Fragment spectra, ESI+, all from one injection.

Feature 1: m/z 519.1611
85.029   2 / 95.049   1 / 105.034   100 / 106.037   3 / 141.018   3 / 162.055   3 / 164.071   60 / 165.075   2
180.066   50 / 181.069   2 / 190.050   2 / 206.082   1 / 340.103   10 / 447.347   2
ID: Tentative formulas, best first: C24H27N2O11+ (score 0.34, explains 91%). Retention 85 s.

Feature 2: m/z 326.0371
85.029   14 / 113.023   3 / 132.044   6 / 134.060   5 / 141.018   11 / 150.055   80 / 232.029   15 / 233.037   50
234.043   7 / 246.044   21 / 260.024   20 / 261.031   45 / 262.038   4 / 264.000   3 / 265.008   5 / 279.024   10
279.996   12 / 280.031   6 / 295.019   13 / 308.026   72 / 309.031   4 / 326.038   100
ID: Likely Urothion, CSc1c(C(O)CO)sc2nc3nc(N)[nH]c(=O)c3nc12 (C11H11N5O3S2, [M+H]+). Confidence 0.77. Retention 88 s.
Annotated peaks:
- m/z 326.038 precursor
- m/z 308.026 C11H10N5O2S2+ (H2O lost)
- m/z 295.019 C10H9N5O2S2+•
- m/z 280.031 C10H10N5OS2+ (CH2O2 lost)
- m/z 279.996 C9H6N5O2S2+ (C2H6O lost)
- m/z 279.024 C10H9N5OS2+•
- m/z 261.031 C10H7N5O2S+•
- m/z 260.024 C10H6N5O2S+ (CH6OS lost)
- m/z 246.044 C10H8N5OS+ (CH4O2S lost)
- m/z 234.043 C9H8N5OS+ (C2H4O2S lost)
- m/z 233.037 C9H7N5OS+•
- m/z 232.029 C9H6N5OS+ (C2H6O2S lost)
- m/z 150.055 C8H8NO2+ (C3H4N4OS2 lost)
- m/z 134.060 C8H8NO+ (C3H4N4O2S2 lost)
- m/z 132.044 C8H6NO+ (C3H6N4O2S2 lost)
- m/z 113.023 C5H5O3+
- m/z 85.029 C4H5O2+
Structure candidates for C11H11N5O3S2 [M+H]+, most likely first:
- 0.77 Urothion, CSc1c(C(O)CO)sc2nc3nc(N)[nH]c(=O)c3nc12
- 0.23 other

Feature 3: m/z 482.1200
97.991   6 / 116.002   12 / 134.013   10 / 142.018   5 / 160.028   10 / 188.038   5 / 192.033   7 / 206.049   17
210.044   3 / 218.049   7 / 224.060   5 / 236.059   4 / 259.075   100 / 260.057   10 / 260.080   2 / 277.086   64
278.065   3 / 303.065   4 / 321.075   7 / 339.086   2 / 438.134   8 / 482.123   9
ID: Tentative formulas, best first: C21H25NO10P+ (score 0.27, explains 95%). Retention 95 s.

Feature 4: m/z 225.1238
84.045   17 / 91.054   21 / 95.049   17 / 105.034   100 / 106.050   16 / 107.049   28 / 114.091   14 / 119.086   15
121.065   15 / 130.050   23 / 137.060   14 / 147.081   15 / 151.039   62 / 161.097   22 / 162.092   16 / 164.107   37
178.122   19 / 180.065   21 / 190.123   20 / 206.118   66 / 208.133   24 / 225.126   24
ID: Ion formula probably C11H17N2O3+. A better scan would help confirm this. Confidence 0.81. Retention 89 s.
Annotated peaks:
- m/z 225.126 precursor
- m/z 180.065 C9H10NO3+ (C2H7N lost)
- m/z 164.107 C10H14NO+ (CH3NO2 lost)
- m/z 162.092 C10H12NO+ (CH5NO2 lost)
- m/z 151.039 C8H7O3+ (C3H10N2 lost)
- m/z 147.081 C10H11O+ (CH6N2O2 lost)
- m/z 137.060 C8H9O2+ (C3H8N2O lost)
- m/z 130.050 C5H8NO3+ (C6H9N lost)
- m/z 121.065 C8H9O+ (C3H8N2O2 lost)
- m/z 119.086 C9H11+ (C2H6N2O3 lost)
- m/z 114.091 C6H12NO+ (C5H5NO2 lost)
- m/z 107.049 C7H7O+ (C4H10N2O2 lost)
- m/z 106.050 C3H8NO3+ (C8H9N lost)
- m/z 105.034 C7H5O+ (C4H12N2O2 lost)
- m/z 95.049 C6H7O+ (C5H10N2O2 lost)
- m/z 91.054 C7H7+ (C4H10N2O3 lost)
- m/z 84.045 C4H6NO+ (C7H11NO2 lost)

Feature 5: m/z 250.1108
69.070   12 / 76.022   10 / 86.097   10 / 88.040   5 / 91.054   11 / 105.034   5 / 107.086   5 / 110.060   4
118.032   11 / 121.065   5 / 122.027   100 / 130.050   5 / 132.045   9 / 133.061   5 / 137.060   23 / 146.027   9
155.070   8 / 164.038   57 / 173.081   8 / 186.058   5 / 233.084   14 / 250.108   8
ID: Ion C10H20NO4S+, likely [M+H]+ of C10H19NO4S; structure open. Class: Carboxylic acids and derivatives. A better scan would help confirm this. Confidence 0.90. Retention 92 s.
Annotated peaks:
- m/z 250.108 precursor
- m/z 233.084 C10H17O4S+ (NH3 lost)
- m/z 186.058 C8H12NO2S+ (C2H8O2 lost)
- m/z 173.081 C8H13O4+ (C2H7NS lost)
- m/z 164.038 C5H10NO3S+ (C5H10O lost)
- m/z 155.070 C8H11O3+ (C2H9NOS lost)
- m/z 146.027 C5H8NO2S+ (C5H12O2 lost)
- m/z 137.060 C8H9O2+ (C2H11NO2S lost)
- m/z 132.045 C8H6NO+ (C2H14O3S lost)
- m/z 130.050 C5H8NO3+ (C5H12OS lost)
- m/z 122.027 C3H8NO2S+ (C7H12O2 lost)
- m/z 121.065 C8H9O+ (C2H11NO3S lost)
- m/z 118.032 C4H8NOS+ (C6H12O3 lost)
- m/z 110.060 C6H8NO+ (C4H12O3S lost)
- m/z 107.086 C8H11+ (C2H9NO4S lost)
- m/z 105.034 C7H5O+ (C3H15NO3S lost)
- m/z 91.054 C7H7+ (C3H13NO4S lost)
- m/z 88.040 C3H6NO2+ (C7H14O2S lost)
- m/z 86.097 C5H12N+ (C5H8O4S lost)
- m/z 76.022 C2H6NS+ (C8H14O4 lost)
- m/z 69.070 C5H9+ (C5H11NO4S lost)
Structure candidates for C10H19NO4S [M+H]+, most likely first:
- 0.23 N-acetylfelinine*, CC(=O)NC(CSC(C)(C)CCO)C(=O)O
- 0.77 other

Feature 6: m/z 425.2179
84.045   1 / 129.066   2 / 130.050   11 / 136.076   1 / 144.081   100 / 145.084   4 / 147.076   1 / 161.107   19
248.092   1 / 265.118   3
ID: Tentative formulas, best first: C23H29N4O4+ (score 0.55, explains 100%). The first would be C23H28N4O4 as [M+H]+. If C23H29N4O4+: main product ions: 161.107 C10H13N2+, 144.081 C10H10N+, 130.050 C5H8NO3+. Retention 94 s.

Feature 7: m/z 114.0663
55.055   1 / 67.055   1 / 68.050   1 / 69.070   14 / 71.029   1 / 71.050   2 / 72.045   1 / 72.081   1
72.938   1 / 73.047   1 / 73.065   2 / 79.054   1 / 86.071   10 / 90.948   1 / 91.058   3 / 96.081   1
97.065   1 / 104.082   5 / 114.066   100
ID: Ion formula probably C4H8N3O+. This spectrum alone may not be enough to confirm it. Retention 93 s.

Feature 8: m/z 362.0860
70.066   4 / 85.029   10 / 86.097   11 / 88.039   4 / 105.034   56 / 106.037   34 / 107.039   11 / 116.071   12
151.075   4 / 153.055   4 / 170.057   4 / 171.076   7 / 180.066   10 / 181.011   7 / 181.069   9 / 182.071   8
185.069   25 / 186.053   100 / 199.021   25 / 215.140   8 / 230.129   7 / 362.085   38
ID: Ion C15H17NNaO8+, likely [M+Na]+ of C15H17NO8; structure open. Class: Organooxygen compounds. Confidence 0.76. Retention 91 s.
Annotated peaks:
- m/z 362.085 precursor
- m/z 199.021 C6H8NaO6+ (C9H9NO2 lost)
- m/z 186.053 C9H9NNaO2+ (C6H8O6 lost)
- m/z 185.069 C8H11NO4+•
- m/z 181.011 C6H6NaO5+ (C9H11NO3 lost)
- m/z 180.066 C9H10NO3+ (C6H7NaO5 lost)
- m/z 153.055 C8H9O3+
- m/z 151.075 C9H11O2+
- m/z 116.071 C5H10NO2+
- m/z 105.034 C7H5O+
- m/z 86.097 C5H12N+
- m/z 85.029 C4H5O2+
- m/z 70.066 C4H8N+

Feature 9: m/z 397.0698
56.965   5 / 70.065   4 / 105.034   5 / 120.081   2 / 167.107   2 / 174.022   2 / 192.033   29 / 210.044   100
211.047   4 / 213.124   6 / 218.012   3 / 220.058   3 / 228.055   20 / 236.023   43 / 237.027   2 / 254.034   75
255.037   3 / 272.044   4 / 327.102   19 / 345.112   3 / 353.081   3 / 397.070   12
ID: Tentative formulas, best first: C16H17N2O8S+ (score 0.48, explains 87%). Retention 88 s.

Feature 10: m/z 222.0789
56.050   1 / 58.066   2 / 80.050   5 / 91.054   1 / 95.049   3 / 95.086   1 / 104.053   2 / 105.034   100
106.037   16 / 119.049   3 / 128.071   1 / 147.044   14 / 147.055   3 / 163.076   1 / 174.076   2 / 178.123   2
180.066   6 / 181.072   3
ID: Ion formula probably C11H12NO4+. Confidence 0.83. Retention 90 s.
Annotated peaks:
- m/z 180.066 C9H10NO3+ (C2H2O lost)
- m/z 147.044 C9H7O2+ (C2H5NO2 lost)
- m/z 105.034 C7H5O+ (C4H7NO3 lost)
- m/z 80.050 C5H6N+ (C6H6O4 lost)

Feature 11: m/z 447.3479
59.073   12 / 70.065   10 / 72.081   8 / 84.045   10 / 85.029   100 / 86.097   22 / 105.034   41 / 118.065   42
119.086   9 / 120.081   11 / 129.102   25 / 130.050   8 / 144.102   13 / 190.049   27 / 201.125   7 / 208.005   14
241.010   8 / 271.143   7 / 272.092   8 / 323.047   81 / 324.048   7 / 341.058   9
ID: Fragments with one fitting formula: 144.102 C7H14NO2+, 130.050 C5H8NO3+, 120.081 C8H10N+, 119.086 C9H11+, 118.065 C8H8N+, 86.097 C5H12N+, 85.029 C4H5O2+, 84.045 C4H6NO+, 72.081 C4H10N+, 70.065 C4H8N+. Retention 89 s.

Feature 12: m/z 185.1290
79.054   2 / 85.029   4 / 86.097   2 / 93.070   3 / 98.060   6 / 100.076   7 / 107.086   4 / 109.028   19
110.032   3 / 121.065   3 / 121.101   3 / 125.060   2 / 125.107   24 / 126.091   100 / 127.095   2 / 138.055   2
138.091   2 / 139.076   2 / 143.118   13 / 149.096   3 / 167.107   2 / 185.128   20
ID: Tentatively N-[3-(2-oxopyrrolidin-1-yl)propyl]acetamide, CC(=O)NCCCN1CCCC1=O (C9H16N2O2, [M+H]+). Confidence 0.53. Retention 85 s.
Annotated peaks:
- m/z 185.128 precursor
- m/z 143.118 C7H15N2O+ (C2H2O lost)
- m/z 126.091 C7H12NO+ (C2H5NO lost)
- m/z 125.107 C7H13N2+ (C2H4O2 lost)
- m/z 100.076 C5H10NO+ (C4H7NO lost)
- m/z 98.060 C5H8NO+ (C4H9NO lost)
- m/z 85.029 C4H5O2+ (C5H12N2 lost)
Structure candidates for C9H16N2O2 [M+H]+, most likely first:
- 0.53 N-[3-(2-oxopyrrolidin-1-yl)propyl]acetamide, CC(=O)NCCCN1CCCC1=O
- 0.47 other

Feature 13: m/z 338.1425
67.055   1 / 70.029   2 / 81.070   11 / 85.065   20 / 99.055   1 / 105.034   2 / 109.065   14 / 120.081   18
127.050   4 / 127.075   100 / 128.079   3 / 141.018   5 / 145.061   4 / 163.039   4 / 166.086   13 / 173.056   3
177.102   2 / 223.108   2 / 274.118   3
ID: Ion C13H24NO9+, likely [M+NH4]+ of C13H20O9; structure open. Confidence 0.87. Retention 85 s.
Annotated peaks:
- m/z 166.086 C9H12NO2+ (C4H12O7 lost)
- m/z 141.018 C6H5O4+ (C7H19NO5 lost)
- m/z 127.075 C7H11O2+
- m/z 109.065 C7H9O+
- m/z 85.065 C5H9O+
- m/z 81.070 C6H9+

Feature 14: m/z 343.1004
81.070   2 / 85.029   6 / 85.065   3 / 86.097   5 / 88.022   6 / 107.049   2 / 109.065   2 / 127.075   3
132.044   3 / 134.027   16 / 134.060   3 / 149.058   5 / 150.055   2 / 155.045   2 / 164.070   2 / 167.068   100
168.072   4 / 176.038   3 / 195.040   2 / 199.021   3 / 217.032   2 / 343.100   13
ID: Ion C13H20NaO9+, likely [M+Na]+ of C13H20O9; structure open. Confidence 0.79. Retention 86 s.
Annotated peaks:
- m/z 343.100 precursor
- m/z 167.068 C7H12NaO3+ (C6H8O6 lost)
- m/z 149.058 C7H10NaO2+ (C6H10O7 lost)
- m/z 85.029 C4H5O2+

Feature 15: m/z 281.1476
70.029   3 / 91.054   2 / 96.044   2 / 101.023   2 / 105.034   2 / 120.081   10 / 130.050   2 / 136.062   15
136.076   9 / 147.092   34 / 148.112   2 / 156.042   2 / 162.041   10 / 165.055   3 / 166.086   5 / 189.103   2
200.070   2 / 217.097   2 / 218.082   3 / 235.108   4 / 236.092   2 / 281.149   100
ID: Fragments with one fitting formula: 130.050 C5H8NO3+, 101.023 C4H5O3+, 70.029 C3H4NO+. Retention 93 s.

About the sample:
Species: Homo sapiens
MS platform: Q Exactive
Material: urine
Extract: methanol
Clinical group: healthy
Method: C18 positive ESI, Q Exactive
Dataset: Amerindians UrbanizationGradient
